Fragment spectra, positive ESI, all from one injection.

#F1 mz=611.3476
strong (>30%): 293.1854 [C16H25N2O3+] 611.3451 [precursor] 305.1473 [C16H21N2O4+] 168.1013 [C9H14NO2+] 150.0902 [C9H12NO+] 180.1005
medium (5-30%): 609.3341 294.1882 275.1700 [C11H23N4O4+] 305.1790 306.1548 [C13H24NO7+] 301.1528 [C17H21N2O3+] 609.2809 287.1400 [C16H19N2O3+] 590.2976 293.1418 465.2233 [C28H33O6+] 303.1608 [C19H19N4+] 343.1642 [C19H23N2O4+] 351.8919 306.1850 591.3585 300.1475 [C20H18N3+] 89.0560 181.1053 233.1625 259.1411 271.1507 [C9H23N2O7+] 564.3479 593.3187 600.3698 379.2379 [C24H31N2O2+] 215.1287 441.2896 [C30H37N2O+] 159.1145 240.1671
Result: Ion formula probably C33H47N4O7+. This scan alone may not settle the call. RT = 4.2 min

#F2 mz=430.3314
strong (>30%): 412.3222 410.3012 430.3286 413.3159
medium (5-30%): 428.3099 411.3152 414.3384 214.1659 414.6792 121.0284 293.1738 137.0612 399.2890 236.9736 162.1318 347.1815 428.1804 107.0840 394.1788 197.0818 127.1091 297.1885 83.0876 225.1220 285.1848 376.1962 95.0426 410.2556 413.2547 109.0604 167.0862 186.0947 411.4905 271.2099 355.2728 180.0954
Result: Ion formula probably C27H44NO3+. RT = 4.2 min

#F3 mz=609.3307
strong (>30%): 301.1523 [C17H21N2O3+] 180.1032 305.1462 293.1868 [C16H25N2O3+] 168.1016 [C9H14NO2+] 589.2997
medium (5-30%): 305.1868 [C17H25N2O3+] 609.3256 [precursor] 133.0856 287.1386 [C16H19N2O3+] 607.3284 306.1623 [C21H22O2+•] 302.1578 590.3119 [C33H42N4O6+•] 464.2176 [C26H30N3O5+] 275.1736 [C16H23N2O2+] 150.0921 607.2327 291.1670 89.0597 126.0924 465.2231 [C28H33O6+] 554.2965 294.1939 242.1366 276.1749 589.7050 278.1549 [C19H20NO+] 452.2348 499.4705 155.1055 [C9H15O2+] 261.0985 [C12H13N4O3+] 298.1909 [C18H24N3O+] 318.6800 214.1256 583.3250
Result: C33H45N4O7+; most likely C33H44N4O7 as [M+H]+. No structure assigned. Likely class: Tetrapyrroles and derivatives. This scan alone may not settle the call. RT = 4.2 min

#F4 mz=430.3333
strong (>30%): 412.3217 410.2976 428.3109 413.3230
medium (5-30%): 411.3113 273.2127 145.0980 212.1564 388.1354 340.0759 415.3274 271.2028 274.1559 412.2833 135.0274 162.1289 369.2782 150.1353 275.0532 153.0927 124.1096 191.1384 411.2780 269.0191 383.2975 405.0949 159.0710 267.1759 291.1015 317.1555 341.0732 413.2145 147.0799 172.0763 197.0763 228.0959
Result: Ion formula probably C27H44NO3+. Much of the strong signal is not assigned to this ion. RT = 4.3 min

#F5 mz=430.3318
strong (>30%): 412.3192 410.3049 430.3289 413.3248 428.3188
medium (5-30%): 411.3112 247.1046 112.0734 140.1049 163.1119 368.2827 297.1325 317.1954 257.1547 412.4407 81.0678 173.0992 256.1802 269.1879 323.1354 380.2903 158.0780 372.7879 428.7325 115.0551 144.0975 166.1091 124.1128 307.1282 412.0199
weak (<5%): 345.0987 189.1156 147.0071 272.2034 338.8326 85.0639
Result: Composition C27H44NO3+; not identified further. RT = 4.3 min

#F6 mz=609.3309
strong (>30%): 301.1550 [C17H21N2O3+] 180.0999
medium (5-30%): 302.1581 305.1484 [C16H21N2O4+] 607.3164 609.3285 [precursor] 273.1555 [C11H21N4O4+] 287.1363 133.0859 243.1515 245.1244 [C9H17N4O4+]
weak (<5%): 274.1623 305.1944 [C15H29O6+] 303.1597 306.1488 200.1053 200.1260 306.1737 348.1991 189.1660 174.1109 287.0807 186.1286 213.1425 89.0582 213.1001 515.6564 181.1012 416.7895 79.0543 472.2975 551.2899 307.0254 454.9630 319.1335 177.0875
Result: C33H45N4O7+; most likely C33H44N4O7 as [M+H]+. No structure assigned. This scan alone may not settle the call. RT = 4.3 min

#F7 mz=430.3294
strong (>30%): 412.3198 [C27H42NO2+ (H2O lost)] 410.3015 430.3282 [precursor] 428.3111
medium (5-30%): 413.3285 [C27H43NO2+•] 271.2072 411.3103 [C27H41NO2+•] 414.3313 162.1261 428.2439 423.2038 161.1304 276.1506 95.0839 188.1109 263.1465 138.1328 345.0107 135.0826 187.0701 237.0731 259.0968 125.1163 202.1306 309.0753 314.6581 415.3356 330.1675 239.0244 275.8814 291.1351 397.1638 383.2020 229.0502 187.0211 247.0402
Result: Composition C27H44NO3+; not identified further. This scan alone may not settle the call. RT = 4.3 min

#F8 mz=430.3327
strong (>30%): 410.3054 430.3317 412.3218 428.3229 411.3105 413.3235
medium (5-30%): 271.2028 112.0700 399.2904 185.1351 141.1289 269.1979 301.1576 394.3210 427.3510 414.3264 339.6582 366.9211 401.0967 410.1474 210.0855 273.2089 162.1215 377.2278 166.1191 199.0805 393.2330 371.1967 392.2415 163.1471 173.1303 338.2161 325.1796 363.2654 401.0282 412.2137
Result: Ion formula probably C27H44NO3+. RT = 4.3 min

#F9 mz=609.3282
strong (>30%): 301.1530 [C17H21N2O3+] 180.1001 [C8H12N4O+•] 305.1470
medium (5-30%): 302.1567 607.3132 609.3238 [precursor] 199.1214 [C13H15N2+] 287.1353 [C11H19N4O5+] 301.1210 [C21H17O2+]
weak (<5%): 214.1461 408.1949 246.1293 305.1875 593.3309 484.2536 133.0848 130.0917 589.3011 169.0857 [C9H13O3+] 286.1941 305.1158 [C20H17O3+] 229.1354 258.1335 471.2281 306.1791 242.1128 171.1138 188.1297 327.1345 509.3331 259.1350 298.1700 123.0837 331.2656 215.1271 216.0850
Result: C33H45N4O7+; most likely C33H44N4O7 as [M+H]+. No structure assigned. This scan alone may not settle the call. RT = 4.3 min

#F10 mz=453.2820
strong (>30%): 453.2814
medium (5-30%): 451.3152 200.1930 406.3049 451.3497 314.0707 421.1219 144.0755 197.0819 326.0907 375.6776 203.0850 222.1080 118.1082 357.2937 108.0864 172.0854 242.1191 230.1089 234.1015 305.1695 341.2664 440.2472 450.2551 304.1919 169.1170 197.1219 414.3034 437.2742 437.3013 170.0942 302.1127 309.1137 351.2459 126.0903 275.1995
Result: Ion formula probably C23H42NaO7+. This ion alone may not settle the call. RT = 4.3 min

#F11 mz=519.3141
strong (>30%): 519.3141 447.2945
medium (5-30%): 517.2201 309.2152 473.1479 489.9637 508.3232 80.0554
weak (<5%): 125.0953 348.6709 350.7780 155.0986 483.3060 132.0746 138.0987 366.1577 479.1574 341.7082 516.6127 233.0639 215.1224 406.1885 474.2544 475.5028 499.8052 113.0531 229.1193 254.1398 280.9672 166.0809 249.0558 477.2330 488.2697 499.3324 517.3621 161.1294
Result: Neutral losses: CH5N to 488.2697, C2H7N to 474.2544. RT = 4.4 min

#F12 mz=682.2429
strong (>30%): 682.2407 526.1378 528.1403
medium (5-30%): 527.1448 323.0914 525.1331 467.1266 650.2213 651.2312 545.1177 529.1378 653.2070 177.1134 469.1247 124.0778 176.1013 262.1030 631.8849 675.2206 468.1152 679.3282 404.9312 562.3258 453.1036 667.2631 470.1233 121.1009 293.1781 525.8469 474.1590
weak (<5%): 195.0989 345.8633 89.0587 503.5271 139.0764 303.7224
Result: Fragments with one fitting formula: 121.1009 C9H13+, 89.0587 C4H9O2+. RT = 4.4 min

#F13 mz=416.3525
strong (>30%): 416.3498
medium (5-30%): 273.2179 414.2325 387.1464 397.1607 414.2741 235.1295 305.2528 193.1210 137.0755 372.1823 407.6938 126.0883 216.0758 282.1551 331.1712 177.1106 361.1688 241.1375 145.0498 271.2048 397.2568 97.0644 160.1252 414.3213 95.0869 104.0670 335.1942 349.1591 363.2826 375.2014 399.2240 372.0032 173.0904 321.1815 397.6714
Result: Ion formula probably C27H46NO2+. Much of the strong signal is not assigned to this ion. RT = 4.5 min

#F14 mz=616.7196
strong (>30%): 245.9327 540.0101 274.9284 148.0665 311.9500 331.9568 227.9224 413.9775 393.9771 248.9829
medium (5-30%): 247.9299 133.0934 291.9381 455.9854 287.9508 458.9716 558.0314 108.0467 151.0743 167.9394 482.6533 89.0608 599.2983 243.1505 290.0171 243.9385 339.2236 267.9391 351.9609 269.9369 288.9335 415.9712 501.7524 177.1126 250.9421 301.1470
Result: Reads as inorganic or metal-containing ion. This scan alone may not settle the call. RT = 4.6 min

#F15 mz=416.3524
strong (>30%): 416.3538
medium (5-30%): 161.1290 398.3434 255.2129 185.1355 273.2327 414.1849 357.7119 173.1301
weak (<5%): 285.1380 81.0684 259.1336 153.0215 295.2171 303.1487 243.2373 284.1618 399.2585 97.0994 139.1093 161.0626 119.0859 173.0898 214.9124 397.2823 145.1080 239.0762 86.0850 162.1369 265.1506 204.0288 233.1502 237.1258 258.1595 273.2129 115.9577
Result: Ion formula probably C27H46NO2+. RT = 4.6 min

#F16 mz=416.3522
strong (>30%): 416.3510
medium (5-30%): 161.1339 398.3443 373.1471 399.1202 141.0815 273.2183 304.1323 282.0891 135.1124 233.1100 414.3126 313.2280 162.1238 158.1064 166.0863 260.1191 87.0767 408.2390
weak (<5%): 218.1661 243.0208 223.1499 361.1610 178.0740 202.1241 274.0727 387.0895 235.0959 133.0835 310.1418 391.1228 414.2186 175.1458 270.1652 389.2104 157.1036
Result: Composition C27H46NO2+; not identified further. RT = 4.6 min

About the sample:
Organism or sample type: Homo sapiens
MS platform: maXis
Study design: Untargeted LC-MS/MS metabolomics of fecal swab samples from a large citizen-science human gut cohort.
Material: feces
Extract: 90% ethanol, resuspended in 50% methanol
Study: AmericanGut3K dataset
MassIVE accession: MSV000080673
